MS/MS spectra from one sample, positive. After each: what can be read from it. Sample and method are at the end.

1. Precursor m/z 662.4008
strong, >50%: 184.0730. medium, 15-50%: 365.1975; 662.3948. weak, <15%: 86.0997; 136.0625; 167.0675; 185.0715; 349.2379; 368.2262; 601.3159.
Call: Tentative composition C33H61NO10P+. Retention time: 431 s.
Peak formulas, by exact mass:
365.1975 C20H29O6+
349.2379 C21H33O4+

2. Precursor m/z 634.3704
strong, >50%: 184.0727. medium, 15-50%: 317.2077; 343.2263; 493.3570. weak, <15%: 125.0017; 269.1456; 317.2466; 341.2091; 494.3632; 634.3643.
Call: Tentative composition C31H57NO10P+. Likely class: Glycerophospholipids. Estimated probability 0.60. Retention time: 434 s.
Peak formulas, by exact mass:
634.3643 C31H57NO10P+ precursor
494.3632 C25H53NO6P+
317.2466 C21H33O2+

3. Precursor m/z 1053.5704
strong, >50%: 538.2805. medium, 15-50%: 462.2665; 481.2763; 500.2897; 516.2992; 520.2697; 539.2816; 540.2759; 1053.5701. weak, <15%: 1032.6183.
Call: Ion formula C52H90N2NaO14S2+; adduct and structure open. Much of the strong signal is not assigned to this ion. Retention time: 288 s.

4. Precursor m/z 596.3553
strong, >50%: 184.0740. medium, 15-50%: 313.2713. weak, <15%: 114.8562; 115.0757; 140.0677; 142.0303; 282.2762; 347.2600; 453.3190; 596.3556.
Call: Tentative composition C28H55NO10P+. Estimated probability 0.58. Retention time: 423 s.
Peak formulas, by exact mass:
596.3556 C28H55NO10P+ precursor
453.3190 C26H45O6+
115.0757 C6H11O2+

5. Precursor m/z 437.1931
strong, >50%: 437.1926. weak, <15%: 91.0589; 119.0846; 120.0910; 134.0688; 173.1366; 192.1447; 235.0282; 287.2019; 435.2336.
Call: Tentative composition C24H30NaO6+. A better scan would help confirm this. Retention time: 368 s.

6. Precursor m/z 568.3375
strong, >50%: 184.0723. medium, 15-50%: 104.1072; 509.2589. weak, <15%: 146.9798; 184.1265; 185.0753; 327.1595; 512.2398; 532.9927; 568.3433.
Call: Tentatively the lipid LPC 22:6 (C30H50NO7P, [M+H]+). Estimated probability 0.65. Retention time: 410 s.
Peak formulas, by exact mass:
568.3433 C30H51NO7P+ precursor
104.1072 C5H14NO+

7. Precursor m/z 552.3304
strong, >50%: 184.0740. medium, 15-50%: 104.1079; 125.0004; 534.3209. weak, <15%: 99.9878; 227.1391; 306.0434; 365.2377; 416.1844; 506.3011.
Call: Tentative composition C26H51NO9P+. Estimated probability 0.89. Retention time: 298 s.
Peak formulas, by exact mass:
534.3209 C26H49NO8P+
125.0004 C2H6O4P+
104.1079 C5H14NO+

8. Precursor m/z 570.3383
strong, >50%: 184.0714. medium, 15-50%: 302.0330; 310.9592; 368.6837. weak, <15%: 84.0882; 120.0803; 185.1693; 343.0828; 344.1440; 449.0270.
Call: Low-mass fragments fit 120.0803 C8H10N+. Retention time: 260 s.

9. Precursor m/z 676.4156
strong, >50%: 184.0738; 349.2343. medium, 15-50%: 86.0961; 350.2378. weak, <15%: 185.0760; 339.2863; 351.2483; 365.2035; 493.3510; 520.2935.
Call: Tentatively the lipid PS 28:2 (C34H62NO10P, [M+H]+). A better scan would help confirm this. Estimated probability 0.66. Retention time: 428 s.
Peak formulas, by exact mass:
493.3510 C29H49O6+
86.0961 C5H12N+

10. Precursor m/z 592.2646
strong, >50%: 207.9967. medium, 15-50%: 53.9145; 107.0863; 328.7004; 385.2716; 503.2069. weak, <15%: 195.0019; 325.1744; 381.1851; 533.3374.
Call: Tentatively the lipid LPS 22:6 (C28H44NO9P, [M+Na]+). A better scan would help confirm this. Estimated probability 0.68. Retention time: 387 s.
Peak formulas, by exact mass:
195.0019 C3H9NaO6P+
107.0863 C8H11+

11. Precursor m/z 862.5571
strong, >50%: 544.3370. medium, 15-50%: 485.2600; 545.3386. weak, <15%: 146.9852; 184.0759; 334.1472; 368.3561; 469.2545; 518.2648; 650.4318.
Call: Tentative composition C46H82NNaO10P+. This ion alone may not settle the call. Estimated probability 0.72. Retention time: 414 s.
Peak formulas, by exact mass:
518.2648 C26H42NNaO6P+

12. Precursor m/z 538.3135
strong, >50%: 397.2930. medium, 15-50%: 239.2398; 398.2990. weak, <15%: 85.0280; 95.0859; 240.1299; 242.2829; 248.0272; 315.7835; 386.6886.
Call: Tentatively the lipid PE 20:1;O (C25H48NO9P, [M+H]+). Estimated probability 0.60. Retention time: 427 s.
Peak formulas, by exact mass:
397.2930 C23H41O5+
242.2829 C16H36N+
95.0859 C7H11+
85.0280 C4H5O2+

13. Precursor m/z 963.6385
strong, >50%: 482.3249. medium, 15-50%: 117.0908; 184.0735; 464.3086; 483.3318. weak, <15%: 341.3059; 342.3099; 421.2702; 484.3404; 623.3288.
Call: Tentative composition C46H97N2O14P2+. A better scan would help confirm this. Estimated probability 0.69. Retention time: 444 s.
Peak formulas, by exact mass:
623.3288 C26H57O12P2+
117.0908 C6H13O2+

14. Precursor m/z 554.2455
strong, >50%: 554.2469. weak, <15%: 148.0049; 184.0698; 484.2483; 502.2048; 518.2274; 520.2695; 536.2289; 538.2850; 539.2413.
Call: Mass differences fit 2 H2O to 518.2274. Retention time: 285 s.

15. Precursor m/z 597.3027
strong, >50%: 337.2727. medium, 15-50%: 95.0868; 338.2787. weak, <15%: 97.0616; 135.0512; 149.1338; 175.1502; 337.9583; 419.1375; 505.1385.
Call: Likely the lipid LPI 18:2 (C27H49O12P, [M+H]+). Estimated probability 0.75. Retention time: 378 s.
Peak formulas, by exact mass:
337.2727 C21H37O3+

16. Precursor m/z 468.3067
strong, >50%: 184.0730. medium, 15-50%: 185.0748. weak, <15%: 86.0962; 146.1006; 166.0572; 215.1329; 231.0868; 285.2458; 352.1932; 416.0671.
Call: Tentative composition C22H47NO7P+. Likely class: Glycerophospholipids. Estimated probability 0.89. Retention time: 365 s.
Peak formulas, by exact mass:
86.0962 C5H12N+

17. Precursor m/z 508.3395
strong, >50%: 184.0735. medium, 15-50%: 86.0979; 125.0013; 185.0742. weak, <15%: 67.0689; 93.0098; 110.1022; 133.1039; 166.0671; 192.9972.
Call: Tentatively the lipid LPC 17:1 (C25H50NO7P, [M+H]+). Retention time: 395 s.

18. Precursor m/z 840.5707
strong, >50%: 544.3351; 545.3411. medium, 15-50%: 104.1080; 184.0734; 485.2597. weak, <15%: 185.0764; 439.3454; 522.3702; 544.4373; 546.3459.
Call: Tentative composition C46H83NO10P+. A better scan would help confirm this. Estimated probability 0.74. Retention time: 420 s.
Peak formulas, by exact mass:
544.4373 C34H58NO4+
522.3702 C30H53NO4P+
104.1080 C5H14NO+

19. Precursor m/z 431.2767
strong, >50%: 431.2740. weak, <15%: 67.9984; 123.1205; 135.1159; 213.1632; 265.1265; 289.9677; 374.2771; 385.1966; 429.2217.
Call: Tentative composition C24H40NaO5+. A better scan would help confirm this. Retention time: 319 s.

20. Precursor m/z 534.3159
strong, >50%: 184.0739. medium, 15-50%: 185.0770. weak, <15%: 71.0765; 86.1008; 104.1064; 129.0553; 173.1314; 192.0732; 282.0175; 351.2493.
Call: Tentative composition C26H49NO8P+. A better scan would help confirm this. Estimated probability 0.89. Retention time: 340 s.
Peak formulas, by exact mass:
173.1314 C13H17+
129.0553 C6H9O3+
104.1064 C5H14NO+

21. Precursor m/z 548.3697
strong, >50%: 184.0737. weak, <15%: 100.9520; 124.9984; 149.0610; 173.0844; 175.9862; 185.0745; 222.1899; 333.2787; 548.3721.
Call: Tentatively the lipid LPC 20:2 (C28H54NO7P, [M+H]+). Estimated probability 0.58. Retention time: 424 s.
Peak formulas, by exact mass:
548.3721 C28H55NO7P+ precursor
333.2787 C22H37O2+

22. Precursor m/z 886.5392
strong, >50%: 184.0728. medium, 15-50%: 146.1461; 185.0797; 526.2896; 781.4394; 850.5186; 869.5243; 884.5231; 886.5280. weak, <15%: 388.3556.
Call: Tentative composition C46H81NO13P+. A better scan would help confirm this. Estimated probability 0.77. Retention time: 443 s.
Peak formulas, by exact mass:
850.5186 C46H77NO11P+
388.3556 C26H46NO+
185.0797 C9H13O4+
Structure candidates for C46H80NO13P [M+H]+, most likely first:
CCCCCC(O)C=CC1OC(O)CC(O)C1CC=CCCCC(=O)OC(COC(=O)CCCCCCCCc1oc(CCC)c(C)c1C)COP(=O)([O-])OCC[N+](C)(C)C (0.06)
CCCCCC(O)C=CC1OC(O)CC(O)C1CC=CCCCC(=O)OCC(COP(=O)([O-])OCC[N+](C)(C)C)OC(=O)CCCCCCCCc1oc(CCC)c(C)c1C (0.06)
CCCCCC(O)C=CC1C(O)CC(O)C1CC(=O)CCCCC(=O)OCC(COP(=O)([O-])OCC[N+](C)(C)C)OC(=O)CCCCCCCCc1oc(CCC)c(C)c1C (0.03)
none of these (0.85)

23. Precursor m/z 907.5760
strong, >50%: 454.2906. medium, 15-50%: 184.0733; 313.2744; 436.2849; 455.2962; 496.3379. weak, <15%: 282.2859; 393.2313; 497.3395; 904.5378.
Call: Tentative composition C42H89N2O14P2+. Estimated probability 0.70. Retention time: 406 s.
Peak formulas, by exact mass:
496.3379 C24H51NO7P+
313.2744 C19H37O3+

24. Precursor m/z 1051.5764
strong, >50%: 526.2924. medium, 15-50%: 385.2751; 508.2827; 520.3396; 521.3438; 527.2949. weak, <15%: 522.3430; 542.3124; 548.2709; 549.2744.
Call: Tentative composition C54H89N2O14P2+. A better scan would help confirm this. Much of the strong signal is not assigned to this ion. Retention time: 394 s.

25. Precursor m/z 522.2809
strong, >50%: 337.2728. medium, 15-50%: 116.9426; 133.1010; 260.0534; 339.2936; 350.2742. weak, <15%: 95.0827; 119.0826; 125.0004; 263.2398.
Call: Tentatively the lipid LPS 18:2 (C24H44NO9P, [M+H]+). Estimated probability 0.58. Retention time: 384 s.
Peak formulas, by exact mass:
337.2728 C21H37O3+
260.0534 C6H15NO8P+
133.1010 C10H13+
125.0004 C2H6O4P+

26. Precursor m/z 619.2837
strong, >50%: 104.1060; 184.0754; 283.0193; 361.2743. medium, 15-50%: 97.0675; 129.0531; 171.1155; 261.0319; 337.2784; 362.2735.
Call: Low-mass fragments fit 104.1060 C5H14NO+. Retention time: 379 s.

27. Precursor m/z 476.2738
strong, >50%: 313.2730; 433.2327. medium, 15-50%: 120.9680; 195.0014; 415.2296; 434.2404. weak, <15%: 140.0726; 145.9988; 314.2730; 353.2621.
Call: Likely the lipid LPE 16:0 (C21H44NO7P, [M+Na]+). Estimated probability 0.75. Retention time: 405 s.
Peak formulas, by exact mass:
433.2327 C19H39NaO7P+
313.2730 C19H37O3+
120.9680 C2H2O4P+

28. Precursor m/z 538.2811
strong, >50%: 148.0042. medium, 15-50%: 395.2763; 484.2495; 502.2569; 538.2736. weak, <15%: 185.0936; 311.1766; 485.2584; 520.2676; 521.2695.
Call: [M+Na]+ of C26H45NO7S; a weak lead is Taurocholic acid, CC(CCC(=O)NCCS(=O)(=O)O)C1CCC2C3C(O)CC4CC(O)CCC4(C)C3CC(O)C12C or something close to it. Likely class: Steroids and steroid derivatives. Estimated probability 0.58. Retention time: 262 s.
Peak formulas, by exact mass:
520.2676 C26H43NNaO6S+
485.2584 C25H41O7S+
185.0936 C11H14NaO+
148.0042 C2H7NNaO3S+

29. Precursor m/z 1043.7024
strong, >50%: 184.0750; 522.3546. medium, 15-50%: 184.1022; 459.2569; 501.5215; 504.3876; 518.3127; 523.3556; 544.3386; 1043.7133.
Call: Tentative composition C52H105N2O14P2+. This ion alone may not settle the call. Retention time: 413 s.

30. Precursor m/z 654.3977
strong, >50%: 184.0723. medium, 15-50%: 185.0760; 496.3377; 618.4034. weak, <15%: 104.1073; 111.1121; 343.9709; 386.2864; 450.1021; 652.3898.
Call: Low-mass fragments fit 104.1073 C5H14NO+. Retention time: 407 s.

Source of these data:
Sample origin: Mus musculus
Mass spectrometer: maXis
Sex: female
Extract: ethanol-water (9:1)
Health: healthy
Method: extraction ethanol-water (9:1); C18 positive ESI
Genotype: specific pathogen free
Title: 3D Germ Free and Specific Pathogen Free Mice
